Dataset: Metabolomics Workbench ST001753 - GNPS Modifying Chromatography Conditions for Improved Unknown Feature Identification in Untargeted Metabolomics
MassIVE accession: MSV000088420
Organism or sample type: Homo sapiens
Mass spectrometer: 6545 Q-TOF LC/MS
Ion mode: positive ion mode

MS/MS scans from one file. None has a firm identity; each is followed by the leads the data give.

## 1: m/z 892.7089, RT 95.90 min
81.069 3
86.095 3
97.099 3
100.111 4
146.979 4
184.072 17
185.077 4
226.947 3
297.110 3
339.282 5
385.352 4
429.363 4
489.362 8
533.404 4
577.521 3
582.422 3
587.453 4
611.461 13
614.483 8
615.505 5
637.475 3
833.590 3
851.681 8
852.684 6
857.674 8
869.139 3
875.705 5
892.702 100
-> Precursor loses H2O + NH3 to 857.674. Small ions: 86.095 C5H12N+. No formula scored well. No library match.

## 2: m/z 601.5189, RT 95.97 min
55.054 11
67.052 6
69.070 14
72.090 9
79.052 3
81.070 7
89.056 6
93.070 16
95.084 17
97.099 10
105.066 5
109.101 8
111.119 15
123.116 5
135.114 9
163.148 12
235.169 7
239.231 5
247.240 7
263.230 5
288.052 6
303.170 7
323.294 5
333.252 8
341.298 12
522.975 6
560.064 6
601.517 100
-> Best ion formula, uncertain: C39H69O4+.

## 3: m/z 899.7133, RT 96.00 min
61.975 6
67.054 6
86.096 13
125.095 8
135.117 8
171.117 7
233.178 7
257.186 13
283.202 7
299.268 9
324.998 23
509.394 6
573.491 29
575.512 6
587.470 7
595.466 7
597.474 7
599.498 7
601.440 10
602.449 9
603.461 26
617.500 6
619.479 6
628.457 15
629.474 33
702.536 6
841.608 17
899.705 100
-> Small ions: 171.117 C13H15+, 135.117 C10H15+, 86.096 C5H12N+, 67.054 C5H7+. No formula scored well. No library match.

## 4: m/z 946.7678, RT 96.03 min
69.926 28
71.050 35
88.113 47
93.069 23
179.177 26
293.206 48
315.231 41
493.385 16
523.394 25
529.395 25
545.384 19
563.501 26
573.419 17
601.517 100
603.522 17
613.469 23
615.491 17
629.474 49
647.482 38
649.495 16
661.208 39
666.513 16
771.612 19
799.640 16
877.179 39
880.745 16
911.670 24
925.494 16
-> Small ions: 88.113 C5H14N+, 71.050 C4H7O+. No formula scored well. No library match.

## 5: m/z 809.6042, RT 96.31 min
83.085 6 C6H11+
86.059 9 C4H8NO+
87.063 6
93.068 5
127.112 17 C8H15O+
146.981 7
184.073 100 C5H15NO4P+
186.075 7 C8H12NO4+
215.136 4
317.208 10 C15H29N2O5+
479.368 5 C24H51N2O7+
495.441 8
518.417 3
519.417 5 C29H60O5P+
530.389 9
578.531 7 C40H68NO+
602.525 4
604.535 5
626.511 8
626.582 5
627.195 2
734.574 6
750.538 17
751.016 5
751.581 4 C41H84O9P+
791.652 6
800.528 3
809.607 91 precursor
-> Tentatively the lipid PS 36:0 (C42H82NO10P, [M+NH4]+). Confidence 0.52.

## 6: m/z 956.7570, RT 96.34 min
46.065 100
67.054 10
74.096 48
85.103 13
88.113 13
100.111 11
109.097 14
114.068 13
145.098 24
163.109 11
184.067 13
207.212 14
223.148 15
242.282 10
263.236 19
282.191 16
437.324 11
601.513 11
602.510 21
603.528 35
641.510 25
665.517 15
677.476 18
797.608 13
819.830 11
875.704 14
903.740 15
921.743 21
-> Small ions: 100.111 C6H14N+, 88.113 C5H14N+, 74.096 C4H12N+, 67.054 C5H7+, 46.065 C2H8N+. No formula scored well. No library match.

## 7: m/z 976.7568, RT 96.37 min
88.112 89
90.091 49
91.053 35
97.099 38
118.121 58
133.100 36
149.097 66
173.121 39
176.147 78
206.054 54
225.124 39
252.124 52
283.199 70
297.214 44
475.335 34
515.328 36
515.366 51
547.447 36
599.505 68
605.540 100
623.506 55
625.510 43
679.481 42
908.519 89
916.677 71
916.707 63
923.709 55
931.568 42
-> Small ions: 90.091 C4H12NO+, 88.112 C5H14N+. No formula scored well. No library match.

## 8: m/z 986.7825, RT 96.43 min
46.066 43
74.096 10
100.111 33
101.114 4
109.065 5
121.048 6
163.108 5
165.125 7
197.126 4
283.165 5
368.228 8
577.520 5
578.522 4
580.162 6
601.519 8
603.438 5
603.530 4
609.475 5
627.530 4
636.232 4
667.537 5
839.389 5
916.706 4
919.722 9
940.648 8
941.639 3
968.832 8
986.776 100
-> Small ions: 100.111 C6H14N+, 74.096 C4H12N+, 46.066 C2H8N+. No formula scored well. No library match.

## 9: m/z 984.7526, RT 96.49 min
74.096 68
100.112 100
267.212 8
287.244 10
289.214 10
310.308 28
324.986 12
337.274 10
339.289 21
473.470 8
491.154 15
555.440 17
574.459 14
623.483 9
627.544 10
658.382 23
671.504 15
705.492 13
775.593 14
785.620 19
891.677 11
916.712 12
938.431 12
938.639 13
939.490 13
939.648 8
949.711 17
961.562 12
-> Precursor loses H2O + NH3 to 949.711. Small ions: 100.112 C6H14N+, 74.096 C4H12N+. No formula scored well. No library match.

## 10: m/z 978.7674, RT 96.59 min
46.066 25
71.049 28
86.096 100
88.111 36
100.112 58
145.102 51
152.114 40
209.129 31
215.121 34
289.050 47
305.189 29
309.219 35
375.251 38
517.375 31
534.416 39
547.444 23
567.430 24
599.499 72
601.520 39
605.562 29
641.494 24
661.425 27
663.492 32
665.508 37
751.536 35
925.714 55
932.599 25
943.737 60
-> Small ions: 145.102 C11H13+, 100.112 C6H14N+, 88.111 C5H14N+, 86.096 C5H12N+, 46.066 C2H8N+. No formula scored well. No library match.

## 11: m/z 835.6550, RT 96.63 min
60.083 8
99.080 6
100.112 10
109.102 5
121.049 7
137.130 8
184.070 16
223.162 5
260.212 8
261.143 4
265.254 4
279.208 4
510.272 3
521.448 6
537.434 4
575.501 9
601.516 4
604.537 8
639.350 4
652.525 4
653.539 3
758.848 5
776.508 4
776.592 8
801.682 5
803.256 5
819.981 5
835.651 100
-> Small ions: 109.102 C8H13+, 100.112 C6H14N+. No formula scored well. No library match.

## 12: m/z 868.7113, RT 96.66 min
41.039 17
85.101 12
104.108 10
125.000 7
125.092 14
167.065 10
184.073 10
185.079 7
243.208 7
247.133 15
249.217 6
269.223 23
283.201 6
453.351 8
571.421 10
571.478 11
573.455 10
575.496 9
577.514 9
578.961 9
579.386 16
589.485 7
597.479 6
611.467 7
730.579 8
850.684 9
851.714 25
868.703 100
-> Small ions: 104.108 C5H14NO+, 85.101 C6H13+, 41.039 C3H5+. No formula scored well. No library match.

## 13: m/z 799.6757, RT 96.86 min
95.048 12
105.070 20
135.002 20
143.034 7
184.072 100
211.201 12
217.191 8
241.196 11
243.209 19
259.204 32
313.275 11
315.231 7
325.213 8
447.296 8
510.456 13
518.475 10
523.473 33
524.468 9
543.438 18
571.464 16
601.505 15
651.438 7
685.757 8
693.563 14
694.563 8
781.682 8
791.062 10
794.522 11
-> Small ions: 105.070 C8H9+. No formula scored well. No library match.

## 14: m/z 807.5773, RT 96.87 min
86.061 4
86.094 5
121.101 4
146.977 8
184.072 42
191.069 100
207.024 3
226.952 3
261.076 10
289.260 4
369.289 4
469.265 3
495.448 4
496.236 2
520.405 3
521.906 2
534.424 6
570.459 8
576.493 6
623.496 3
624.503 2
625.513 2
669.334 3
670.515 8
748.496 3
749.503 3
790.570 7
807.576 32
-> Tentatively the lipid PC 38:6 (C46H80NO8P, [M+H]+). The selected precursor is its M+1 isotope peak. Confidence 0.61.

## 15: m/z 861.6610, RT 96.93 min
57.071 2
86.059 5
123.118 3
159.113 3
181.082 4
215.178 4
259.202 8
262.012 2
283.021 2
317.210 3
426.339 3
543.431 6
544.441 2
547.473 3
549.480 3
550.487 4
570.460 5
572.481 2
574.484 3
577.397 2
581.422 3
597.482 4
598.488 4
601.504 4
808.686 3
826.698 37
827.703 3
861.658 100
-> Small ions: 86.059 C4H8NO+, 57.071 C4H9+. No formula scored well. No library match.

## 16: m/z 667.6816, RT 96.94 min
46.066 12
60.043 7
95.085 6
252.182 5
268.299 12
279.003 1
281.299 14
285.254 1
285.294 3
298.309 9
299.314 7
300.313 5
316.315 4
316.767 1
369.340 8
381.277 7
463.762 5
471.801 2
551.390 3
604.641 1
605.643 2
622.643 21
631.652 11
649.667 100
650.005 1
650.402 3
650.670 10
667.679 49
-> Precursor loses H2O to 649.667. Small ions: 95.085 C7H11+, 60.043 C2H6NO+, 46.066 C2H8N+. No formula scored well. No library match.

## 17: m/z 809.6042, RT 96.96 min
46.065 5 C2H8N+
72.045 7 C3H6NO+
86.059 9 C4H8NO+
95.085 8 C7H11+
98.983 4 H4O4P+
119.085 4 C9H11+
184.073 47 C5H15NO4P+
185.075 14
191.068 8
218.199 6
264.236 5
449.301 5 C23H46O6P+
482.368 4
491.372 6
511.420 5 C26H60N2O5P+
519.662 5
547.465 10 C30H63N2O6+
604.540 4 C35H75NO4P+
626.523 9
698.047 6
729.600 10
750.512 20
750.568 10 C40H81NO9P+
751.574 11
761.639 7
778.233 6
792.591 6
809.603 100 precursor
-> Tentatively the lipid PS 36:0 (C42H82NO10P, [M+NH4]+). Confidence 0.56.

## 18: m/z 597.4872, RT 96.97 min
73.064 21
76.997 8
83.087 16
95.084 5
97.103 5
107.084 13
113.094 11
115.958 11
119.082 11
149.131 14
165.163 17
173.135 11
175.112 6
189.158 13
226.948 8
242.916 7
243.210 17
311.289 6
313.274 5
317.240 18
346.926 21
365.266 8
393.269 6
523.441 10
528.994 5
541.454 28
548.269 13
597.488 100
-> Small ions: 165.163 C12H21+. No formula scored well. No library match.

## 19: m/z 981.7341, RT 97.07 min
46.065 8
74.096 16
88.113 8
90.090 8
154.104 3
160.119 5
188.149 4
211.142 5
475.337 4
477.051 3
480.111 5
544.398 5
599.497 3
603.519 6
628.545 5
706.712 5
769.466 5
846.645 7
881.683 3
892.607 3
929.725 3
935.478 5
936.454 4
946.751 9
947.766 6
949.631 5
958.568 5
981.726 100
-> Small ions: 90.090 C4H12NO+, 88.113 C5H14N+, 74.096 C4H12N+, 46.065 C2H8N+. No formula scored well. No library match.
